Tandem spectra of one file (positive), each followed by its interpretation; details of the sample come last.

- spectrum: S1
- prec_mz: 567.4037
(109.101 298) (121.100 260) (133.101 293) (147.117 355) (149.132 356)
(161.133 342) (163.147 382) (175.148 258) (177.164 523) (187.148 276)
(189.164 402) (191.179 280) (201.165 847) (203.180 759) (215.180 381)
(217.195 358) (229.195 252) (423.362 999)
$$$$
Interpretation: Tentative composition C36H55O5+. Class: Prenol lipids. Estimated probability 0.84. Retention time: 5.3 min.
Peaks: m/z 423.362 C30H47O+; m/z 229.195 C17H25+; m/z 217.195 C16H25+; m/z 215.180 C16H23+; m/z 203.180 C15H23+; m/z 201.165 C15H21+; m/z 191.179 C14H23+; m/z 189.164 C14H21+; m/z 187.148 C14H19+; m/z 177.164 C13H21+; m/z 175.148 C13H19+; m/z 163.147 C12H19+; m/z 161.133 C12H17+; m/z 149.132 C11H17+; m/z 147.117 C11H15+; m/z 133.101 C10H13+; m/z 121.100 C9H13+; m/z 109.101 C8H13+

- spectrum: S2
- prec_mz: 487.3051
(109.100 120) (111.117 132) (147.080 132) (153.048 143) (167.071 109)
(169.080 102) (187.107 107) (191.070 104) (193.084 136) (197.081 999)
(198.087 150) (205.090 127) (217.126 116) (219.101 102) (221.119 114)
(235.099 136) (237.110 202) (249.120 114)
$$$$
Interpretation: Tentative composition C29H43O6+. Estimated probability 0.54. Retention time: 5.4 min.
Peaks: m/z 221.119 C13H17O3+; m/z 219.101 C13H15O3+; m/z 197.081 C10H13O4+; m/z 191.070 C11H11O3+; m/z 167.071 C9H11O3+; m/z 147.080 C10H11O+; m/z 111.117 C8H15+; m/z 109.100 C8H13+

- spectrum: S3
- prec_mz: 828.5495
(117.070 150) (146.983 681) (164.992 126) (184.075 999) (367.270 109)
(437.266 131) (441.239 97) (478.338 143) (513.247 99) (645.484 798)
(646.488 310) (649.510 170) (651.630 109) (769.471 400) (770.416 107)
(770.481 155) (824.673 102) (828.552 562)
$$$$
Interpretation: Tentative composition C46H80NNaO8P+. Estimated probability 0.61. Retention time: 5.4 min.
Peaks: m/z 828.552 C46H80NNaO8P+ (precursor); m/z 164.992 C2H7NaO5P+; m/z 146.983 C2H5NaO4P+; m/z 117.070 C9H9+

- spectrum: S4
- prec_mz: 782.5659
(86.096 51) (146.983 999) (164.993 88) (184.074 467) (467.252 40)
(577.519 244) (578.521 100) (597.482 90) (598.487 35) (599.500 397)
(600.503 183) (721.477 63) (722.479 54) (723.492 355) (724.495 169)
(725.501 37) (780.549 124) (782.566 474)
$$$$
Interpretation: Probably PC 34:1, C42H82NO8P, as [M+Na]+. Estimated probability 0.86. Retention time: 5.6 min.
Peaks: m/z 782.566 C42H82NNaO8P+ (precursor); m/z 723.492 C39H73NaO8P+ loss of C3H9N; m/z 467.252 C23H41NaO6P+; m/z 164.993 C2H7NaO5P+; m/z 146.983 C2H5NaO4P+; m/z 86.096 C5H12N+

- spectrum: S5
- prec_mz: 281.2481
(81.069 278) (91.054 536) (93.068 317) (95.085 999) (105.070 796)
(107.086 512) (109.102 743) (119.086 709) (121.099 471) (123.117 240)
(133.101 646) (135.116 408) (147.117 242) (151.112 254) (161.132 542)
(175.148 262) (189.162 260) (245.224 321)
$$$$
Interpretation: Composition C18H33O2+; not identified further. A better scan would help confirm this. Estimated probability 0.97. Retention time: 5.6 min.
Peaks: m/z 151.112 C10H15O+; m/z 147.117 C11H15+; m/z 135.116 C10H15+; m/z 133.101 C10H13+; m/z 123.117 C9H15+; m/z 119.086 C9H11+; m/z 109.102 C8H13+; m/z 107.086 C8H11+; m/z 105.070 C8H9+; m/z 95.085 C7H11+; m/z 91.054 C7H7+; m/z 81.069 C6H9+

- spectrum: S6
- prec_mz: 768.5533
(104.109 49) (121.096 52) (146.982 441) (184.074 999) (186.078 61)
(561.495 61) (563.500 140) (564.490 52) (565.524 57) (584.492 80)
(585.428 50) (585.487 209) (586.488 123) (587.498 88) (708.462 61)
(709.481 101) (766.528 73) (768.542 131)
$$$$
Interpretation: Tentative composition C43H79NO8P+. Estimated probability 0.52. Retention time: 5.7 min.
Peaks: m/z 709.481 C40H70O8P+ loss of C3H9N; m/z 585.487 C38H65O4+; m/z 585.428 C33H62O6P+

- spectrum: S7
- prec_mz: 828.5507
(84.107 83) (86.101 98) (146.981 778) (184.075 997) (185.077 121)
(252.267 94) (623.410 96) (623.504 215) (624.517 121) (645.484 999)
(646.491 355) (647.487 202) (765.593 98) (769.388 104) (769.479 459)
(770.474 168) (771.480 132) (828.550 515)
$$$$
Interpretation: Tentative composition C46H80NNaO8P+. Estimated probability 0.76. Retention time: 6.0 min.
Peaks: m/z 828.550 C46H80NNaO8P+ (precursor); m/z 770.474 C42H70NNaO8P+ loss of C4H10; m/z 769.479 C43H71NaO8P+ loss of C3H9N; m/z 252.267 C17H34N+; m/z 146.981 C2H5NaO4P+

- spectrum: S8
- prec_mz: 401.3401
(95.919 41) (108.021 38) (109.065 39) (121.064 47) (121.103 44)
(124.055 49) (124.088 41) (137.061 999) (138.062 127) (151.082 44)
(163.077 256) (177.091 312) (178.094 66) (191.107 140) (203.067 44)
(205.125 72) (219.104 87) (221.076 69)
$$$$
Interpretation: C27H45O2+; most likely C27H44O2 as [M+H]+. No structure assigned. A better scan would help confirm this. Estimated probability 0.76. Retention time: 6.0 min.
Chance of each structure for C27H44O2 [M+H]+: 0.16 2,8-dimethyl-2-(4,8,12-trimethyltridecyl)chromen-6-ol, Cc1cc(O)cc2c1OC(C)(CCCC(C)CCCC(C)CCCC(C)C)C=C2; 0.09 CC(=CCCC(C)CCCC1(C)CCc2cc(O)cc(C)c2O1)CCCC(C)C; 0.08 CC(C)=CCCC(C)CCCC(C)CCCC1(C)CCc2cc(O)cc(C)c2O1; 0.06 CC(=CCCC1(C)CCc2cc(O)cc(C)c2O1)CCCC(C)CCCC(C)C; 0.61 something else
Peaks: m/z 191.107 C12H15O2+; m/z 177.091 C11H13O2+; m/z 137.061 C8H9O2+; m/z 121.064 C8H9O+

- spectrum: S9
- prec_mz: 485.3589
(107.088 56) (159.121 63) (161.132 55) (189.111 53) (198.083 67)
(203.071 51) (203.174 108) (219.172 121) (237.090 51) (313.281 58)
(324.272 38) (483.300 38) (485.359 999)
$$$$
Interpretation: Tentative composition C29H50NaO4+. This ion alone may not settle the call. Retention time: 6.1 min.

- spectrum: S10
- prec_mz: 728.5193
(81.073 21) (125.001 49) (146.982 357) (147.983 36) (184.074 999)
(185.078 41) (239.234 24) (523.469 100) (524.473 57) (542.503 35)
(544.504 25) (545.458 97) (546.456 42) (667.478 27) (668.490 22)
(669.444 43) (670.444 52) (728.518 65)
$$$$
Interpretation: Tentative composition C38H76NNaO8P+. Estimated probability 0.87. Retention time: 6.2 min.
Peaks: m/z 728.518 C38H76NNaO8P+ (precursor); m/z 670.444 C34H66NNaO8P+ loss of C4H10; m/z 669.444 C35H67NaO8P+ loss of C3H9N; m/z 146.982 C2H5NaO4P+

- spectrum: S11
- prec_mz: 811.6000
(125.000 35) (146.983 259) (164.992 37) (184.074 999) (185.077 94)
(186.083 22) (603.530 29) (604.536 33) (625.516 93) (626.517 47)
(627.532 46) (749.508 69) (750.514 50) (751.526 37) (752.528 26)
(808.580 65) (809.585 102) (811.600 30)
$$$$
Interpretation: Probably PC 38:4, C46H84NO8P, as [M+H]+. What was isolated is the M+1 isotope of that ion. Estimated probability 0.71. Retention time: 6.2 min.

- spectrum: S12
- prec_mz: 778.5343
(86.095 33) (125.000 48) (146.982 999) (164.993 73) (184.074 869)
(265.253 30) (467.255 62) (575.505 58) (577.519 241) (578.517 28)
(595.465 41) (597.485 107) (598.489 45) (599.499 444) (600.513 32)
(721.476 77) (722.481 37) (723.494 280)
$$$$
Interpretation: Tentative composition C42H78NNaO8P+. Class: Glycerophospholipids. Estimated probability 0.59. Retention time: 6.3 min.
Peaks: m/z 721.476 C39H71NaO8P+ loss of C3H7N; m/z 164.993 C2H7NaO5P+; m/z 146.982 C2H5NaO4P+

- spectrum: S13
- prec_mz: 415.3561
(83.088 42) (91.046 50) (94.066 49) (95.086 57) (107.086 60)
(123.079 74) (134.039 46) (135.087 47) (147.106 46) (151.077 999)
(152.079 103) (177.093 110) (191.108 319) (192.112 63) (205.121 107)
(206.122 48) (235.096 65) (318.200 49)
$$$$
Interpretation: Tentative formulas, best first: C28H47O2+ (45% of fragment height). If C28H47O2+: assigned ions: 205.121 C13H17O2+, 191.108 C12H15O2+, 151.077 C9H11O2+, 123.079 C8H11O+, 107.086 C8H11+, 95.086 C7H11+. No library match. Retention time: 6.3 min.

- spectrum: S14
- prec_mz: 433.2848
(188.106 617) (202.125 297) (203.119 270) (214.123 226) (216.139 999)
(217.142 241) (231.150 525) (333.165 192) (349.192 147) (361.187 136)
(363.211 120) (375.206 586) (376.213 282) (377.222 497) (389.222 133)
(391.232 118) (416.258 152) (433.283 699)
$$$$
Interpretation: Likely CCOc1ccc2c(c1)C(C)=CC(C)(C)N2c1cc(OCC)cc2c1NC(C)(C)C=C2C (C28H36N2O2, [M+H]+). Estimated probability 0.71. Retention time: 6.4 min.
Chance of each structure for C28H36N2O2 [M+H]+: 0.71 CCOc1ccc2c(c1)C(C)=CC(C)(C)N2c1cc(OCC)cc2c1NC(C)(C)C=C2C; 0.29 something else
Peaks: m/z 433.283 C28H37N2O2+ (precursor); m/z 416.258 C28H34NO2+ loss of NH3; m/z 389.222 C25H29N2O2+ loss of C3H8; m/z 377.222 C24H29N2O2+ loss of C4H8; m/z 375.206 C24H27N2O2+ loss of C4H10; m/z 349.192 C22H25N2O2+ loss of C6H12; m/z 231.150 C14H19N2O+; m/z 216.139 C14H18NO+; m/z 214.123 C14H16NO+; m/z 203.119 C12H15N2O+; m/z 188.106 C12H14NO+

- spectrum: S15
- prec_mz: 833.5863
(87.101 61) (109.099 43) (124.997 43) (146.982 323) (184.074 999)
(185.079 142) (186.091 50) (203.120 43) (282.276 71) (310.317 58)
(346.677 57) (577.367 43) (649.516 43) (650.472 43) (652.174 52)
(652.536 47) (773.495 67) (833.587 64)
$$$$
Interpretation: Tentative composition C47H82N2O8P+. Retention time: 6.4 min.
Peaks: m/z 833.587 C47H82N2O8P+ (precursor); m/z 650.472 C34H69NO8P+; m/z 577.367 C33H54O6P+; m/z 186.091 C12H12NO+; m/z 184.074 C5H15NO4P+; m/z 124.997 C4HN2O3+

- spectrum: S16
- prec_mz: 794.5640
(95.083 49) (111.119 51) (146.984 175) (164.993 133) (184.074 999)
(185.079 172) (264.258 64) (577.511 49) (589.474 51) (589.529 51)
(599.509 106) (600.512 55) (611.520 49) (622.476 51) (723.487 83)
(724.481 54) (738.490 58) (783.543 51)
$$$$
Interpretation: C45H81NO8P+; most likely C45H80NO8P as [M+H]+. No structure assigned. Estimated probability 0.76. Retention time: 6.5 min.
Peaks: m/z 622.476 C33H69NO7P+; m/z 589.474 C37H66O3P+; m/z 184.074 C5H15NO4P+; m/z 146.984 C4H4O4P+

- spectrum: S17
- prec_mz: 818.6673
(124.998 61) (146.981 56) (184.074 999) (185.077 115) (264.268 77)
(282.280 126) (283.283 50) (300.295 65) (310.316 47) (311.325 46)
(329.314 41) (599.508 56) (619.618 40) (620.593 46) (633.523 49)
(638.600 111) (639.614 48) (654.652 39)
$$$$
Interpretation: C46H93NO8P+; most likely C46H92NO8P as [M+H]+. No structure assigned. Estimated probability 0.76. Retention time: 6.6 min.
Peaks: m/z 633.523 C36H74O6P+; m/z 619.618 C45H79+; m/z 282.280 C18H36NO+; m/z 264.268 C18H34N+; m/z 184.074 C5H15NO4P+

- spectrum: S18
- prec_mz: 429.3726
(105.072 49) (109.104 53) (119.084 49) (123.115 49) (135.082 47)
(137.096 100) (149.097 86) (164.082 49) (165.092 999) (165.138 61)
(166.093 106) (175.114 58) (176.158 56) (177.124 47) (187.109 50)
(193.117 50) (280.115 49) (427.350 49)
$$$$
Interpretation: Composition C29H49O2+; not identified further. A better scan would help confirm this. Estimated probability 0.97. Retention time: 6.6 min.
Peaks: m/z 165.092 C10H13O2+; m/z 149.097 C10H13O+; m/z 137.096 C9H13O+; m/z 135.082 C9H11O+; m/z 119.084 C9H11+

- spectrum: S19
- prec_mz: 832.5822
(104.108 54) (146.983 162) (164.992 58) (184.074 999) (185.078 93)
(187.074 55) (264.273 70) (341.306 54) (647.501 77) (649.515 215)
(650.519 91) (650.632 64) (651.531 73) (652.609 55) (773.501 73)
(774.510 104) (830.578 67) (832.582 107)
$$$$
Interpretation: Tentative composition C46H84NNaO8P+. Estimated probability 0.61. Retention time: 6.6 min.
Peaks: m/z 832.582 C46H84NNaO8P+ (precursor); m/z 774.510 C42H74NNaO8P+ loss of C4H10; m/z 341.306 C21H41O3+; m/z 164.992 C2H7NaO5P+; m/z 104.108 C5H14NO+

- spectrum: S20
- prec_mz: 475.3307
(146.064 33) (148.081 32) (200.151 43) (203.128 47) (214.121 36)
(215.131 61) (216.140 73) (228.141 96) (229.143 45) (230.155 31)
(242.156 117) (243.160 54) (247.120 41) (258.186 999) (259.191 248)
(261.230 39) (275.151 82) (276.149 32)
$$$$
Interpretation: Tentative composition C31H43N2O2+. A better scan would help confirm this. Estimated probability 0.74. Retention time: 6.7 min.
Peaks: m/z 258.186 C17H24NO+; m/z 216.140 C14H18NO+

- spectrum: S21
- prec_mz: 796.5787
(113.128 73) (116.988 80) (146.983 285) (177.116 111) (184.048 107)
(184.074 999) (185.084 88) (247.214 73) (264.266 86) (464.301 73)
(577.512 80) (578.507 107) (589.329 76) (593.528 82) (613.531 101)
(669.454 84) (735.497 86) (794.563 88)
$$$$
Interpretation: C45H83NO8P+; most likely C45H82NO8P as [M+H]+. No structure assigned. A better scan would help confirm this. Estimated probability 0.80. Retention time: 6.8 min.
Peaks: m/z 669.454 C37H66O8P+; m/z 184.074 C5H15NO4P+

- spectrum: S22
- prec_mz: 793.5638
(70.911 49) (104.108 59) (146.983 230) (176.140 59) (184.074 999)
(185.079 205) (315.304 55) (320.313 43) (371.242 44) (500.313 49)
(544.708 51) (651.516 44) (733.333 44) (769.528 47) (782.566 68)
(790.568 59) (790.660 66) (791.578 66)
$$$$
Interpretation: Tentative composition C45H79NO8P+. Retention time: 6.8 min.

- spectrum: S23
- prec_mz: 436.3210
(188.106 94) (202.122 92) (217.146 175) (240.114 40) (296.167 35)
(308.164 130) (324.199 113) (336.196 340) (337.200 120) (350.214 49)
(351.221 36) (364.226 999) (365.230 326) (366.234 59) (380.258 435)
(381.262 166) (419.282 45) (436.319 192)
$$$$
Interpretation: Neutral losses: C4H8 to 380.258. Tentative formulas, best first: C29H42NO2+ (75% of fragment height). If C29H42NO2+: main product ions: 380.258 C25H34NO2+, 364.226 C24H30NO2+, 350.214 C23H28NO2+, 336.196 C22H26NO2+, 324.199 C21H26NO2+, 308.164 C20H22NO2+, 202.122 C13H16NO+, 188.106 C12H14NO+. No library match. Retention time: 6.9 min.

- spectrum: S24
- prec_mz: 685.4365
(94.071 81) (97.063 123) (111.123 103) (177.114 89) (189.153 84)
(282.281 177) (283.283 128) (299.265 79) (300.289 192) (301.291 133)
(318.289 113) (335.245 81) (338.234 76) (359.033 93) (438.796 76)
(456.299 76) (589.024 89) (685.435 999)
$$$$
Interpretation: Tentative composition C42H63NaO4P+. This ion alone may not settle the call. Retention time: 6.9 min.

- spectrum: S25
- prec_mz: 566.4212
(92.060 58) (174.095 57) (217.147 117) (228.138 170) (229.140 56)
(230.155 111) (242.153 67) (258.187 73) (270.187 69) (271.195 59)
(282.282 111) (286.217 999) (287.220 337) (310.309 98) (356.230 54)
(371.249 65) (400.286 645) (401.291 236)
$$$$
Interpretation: Tentative formulas, best first: C36H56NO4+ (82% of fragment height). If C36H56NO4+: assigned ions: 400.286 C25H38NO3+, 310.309 C20H40NO+, 286.217 C19H28NO+, 270.187 C18H24NO+, 258.187 C17H24NO+, 242.153 C16H20NO+, 230.155 C15H20NO+, 228.138 C15H18NO+. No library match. Retention time: 7.0 min.

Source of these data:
Organism: Mus musculus
Mass spectrometer: impact
Study design: Fecal metabolomics of ApoE knockout mice kept under normal oxygen or hypoxia, with some animals also given antibiotics. The design tests how hypoxia and antibiotic treatment change the fecal metabolome.
Sample metadata: genotype: ApoE knockout; material: feces
Study: ApoE-Knockout Mice Hypoxia Antibiotics
